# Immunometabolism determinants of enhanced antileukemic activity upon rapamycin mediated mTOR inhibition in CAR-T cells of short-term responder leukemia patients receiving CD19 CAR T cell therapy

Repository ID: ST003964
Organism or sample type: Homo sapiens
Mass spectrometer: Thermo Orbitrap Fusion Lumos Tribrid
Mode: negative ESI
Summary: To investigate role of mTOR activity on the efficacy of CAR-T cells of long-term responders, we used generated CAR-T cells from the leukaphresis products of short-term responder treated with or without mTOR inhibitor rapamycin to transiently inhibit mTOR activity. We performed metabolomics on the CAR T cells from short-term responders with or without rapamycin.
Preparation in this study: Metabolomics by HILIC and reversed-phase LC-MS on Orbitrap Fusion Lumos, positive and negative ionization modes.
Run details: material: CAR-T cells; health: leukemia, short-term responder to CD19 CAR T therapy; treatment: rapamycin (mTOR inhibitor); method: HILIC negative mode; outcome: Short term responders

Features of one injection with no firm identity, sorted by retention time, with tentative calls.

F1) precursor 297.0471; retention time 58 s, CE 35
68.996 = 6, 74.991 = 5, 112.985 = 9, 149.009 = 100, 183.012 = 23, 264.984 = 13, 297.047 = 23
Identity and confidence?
Candidate ion formulas, none certain: C10H17O6S2-, score 0.68. The first would be C10H18O6S2 as [M-H]-. Assuming C10H17O6S2-: fragment formulas: 183.012 C8H7O3S-, 74.991 C2H3OS-.

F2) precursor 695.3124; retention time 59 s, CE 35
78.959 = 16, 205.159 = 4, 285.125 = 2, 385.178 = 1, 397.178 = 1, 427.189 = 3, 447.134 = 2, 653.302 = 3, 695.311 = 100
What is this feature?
Candidate ion formulas, none certain: C35H53O10P2-, score 0.76; C42H48O7P-, score 0.13. The first would be C35H54O10P2 as [M-H]-. Assuming C35H53O10P2-: fragments: 653.302 C33H51O9P2-, 447.134 C19H29O8P2-, 427.189 C21H32O7P-, 397.178 C20H30O6P-, 385.178 C19H30O6P-, 285.125 C14H22O4P-, 205.159 C14H21O-, 78.959 O3P-. Precursor loses C2H2O to 653.302.

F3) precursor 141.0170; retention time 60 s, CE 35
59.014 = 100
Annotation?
Likely salt cluster ion: C4H6O4Na-. Estimated probability 0.97.

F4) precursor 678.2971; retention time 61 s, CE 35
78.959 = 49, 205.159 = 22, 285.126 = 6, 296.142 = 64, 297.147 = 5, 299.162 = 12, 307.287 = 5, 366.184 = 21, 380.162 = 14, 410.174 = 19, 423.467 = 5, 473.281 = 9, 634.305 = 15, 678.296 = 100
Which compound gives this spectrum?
Candidate ion formulas, none certain: C41H45NO6P-, score 0.10. Precursor loses CO2 to 634.305.

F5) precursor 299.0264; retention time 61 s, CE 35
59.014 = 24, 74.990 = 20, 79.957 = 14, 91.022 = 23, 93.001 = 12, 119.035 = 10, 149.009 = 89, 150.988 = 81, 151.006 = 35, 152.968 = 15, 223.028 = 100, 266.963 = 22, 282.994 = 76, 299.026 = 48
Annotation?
Possibly a dimer of the ion at 149.009. Candidate ion formulas, none certain: C9H15O7S2-, score 0.11. Precursor loses C6H10O4 to 152.968. Fragments with one fitting formula: 119.035 C4H7O4-, 59.014 C2H3O2-.

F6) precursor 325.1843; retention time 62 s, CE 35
170.004 = 4, 183.012 = 100 C8H7O3S-, 184.015 = 72, 185.008 = 6, 197.027 = 9 C9H9O3S-, 198.031 = 6
What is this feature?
Tentative composition C18H29O3S-. The call may need more than this one scan. Estimated probability 0.79.
Structure candidates for C18H30O3S [M-H]-, most likely first: 4-dodecan-3-ylbenzenesulfonic acid, CCCCCCCCCC(CC)c1ccc(S(=O)(=O)O)cc1 0.12 | 4-dodecan-6-ylbenzenesulfonic acid, CCCCCCC(CCCCC)c1ccc(S(=O)(=O)O)cc1 0.09 | 4-dodecan-2-ylbenzenesulfonic acid, CCCCCCCCCCC(C)c1ccc(S(=O)(=O)O)cc1 0.05 | Dodecylbenzenesulfonic acid, CCCCCCCCCCCCc1ccc(S(=O)(=O)O)cc1 0.04 | something else 0.70

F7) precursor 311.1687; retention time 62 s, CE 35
74.991 = 22 C2H3OS-, 91.022 = 100 C3H7OS-, 93.001 = 15 C2H5O2S-, 183.012 = 37 C8H7O3S-, 184.015 = 31
What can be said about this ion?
C17H27O3S-; most likely C17H28O3S as [M-H]-. No structure assigned. Estimated probability 0.72.

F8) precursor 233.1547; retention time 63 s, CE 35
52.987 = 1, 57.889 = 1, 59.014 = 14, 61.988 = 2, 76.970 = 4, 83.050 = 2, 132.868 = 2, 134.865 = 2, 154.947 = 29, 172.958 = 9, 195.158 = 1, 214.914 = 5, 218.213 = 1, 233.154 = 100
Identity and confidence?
Tentative composition C15H21O2-. Another ion of the same compound would help confirm this.
